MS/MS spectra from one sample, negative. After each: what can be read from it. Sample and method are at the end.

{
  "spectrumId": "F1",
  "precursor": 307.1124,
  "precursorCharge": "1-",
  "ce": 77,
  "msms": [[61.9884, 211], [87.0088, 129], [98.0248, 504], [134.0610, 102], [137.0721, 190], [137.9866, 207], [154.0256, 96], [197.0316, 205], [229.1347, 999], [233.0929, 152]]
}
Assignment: Ion formula probably C15H19N2O3S-. Retention time: 3.1 min.
Assigned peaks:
87.0088: C3H3O3-
98.0248: C4H4NO2-
134.0610: C8H8NO-
137.0721: C7H9N2O-
229.1347: C14H17N2O- (loss of CH2O2S)
233.0929: C12H13N2O3- (loss of C3H6S)

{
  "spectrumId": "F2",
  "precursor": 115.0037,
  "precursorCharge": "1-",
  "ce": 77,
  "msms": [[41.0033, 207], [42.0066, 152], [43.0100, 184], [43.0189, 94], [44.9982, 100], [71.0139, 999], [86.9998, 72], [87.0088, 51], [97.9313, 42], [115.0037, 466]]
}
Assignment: Precursor loses CO2 to 71.0139, C2H2O3 to 41.0033. Fragments with one fitting formula: 87.0088 C3H3O3-, 71.0139 C3H3O2-, 43.0189 C2H3O-, 41.0033 C2HO-. Retention time: 3.0 min.

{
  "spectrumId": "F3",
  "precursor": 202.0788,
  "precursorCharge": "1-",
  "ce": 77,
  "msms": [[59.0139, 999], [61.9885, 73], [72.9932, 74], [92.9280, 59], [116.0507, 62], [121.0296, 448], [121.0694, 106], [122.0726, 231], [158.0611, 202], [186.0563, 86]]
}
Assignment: Fragments with one fitting formula: 122.0726 C6H8N3-. Retention time: 3.0 min.

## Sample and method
Species: Mus musculus
Instrument: Thermo orbitrap exploris 240
Sample: time: 24 h; genotype: control (empty vector); material: differentiated brown adipocytes; treatment: 13C-labelled BCAA (Leu, Ile, Val) tracer; Cell
Data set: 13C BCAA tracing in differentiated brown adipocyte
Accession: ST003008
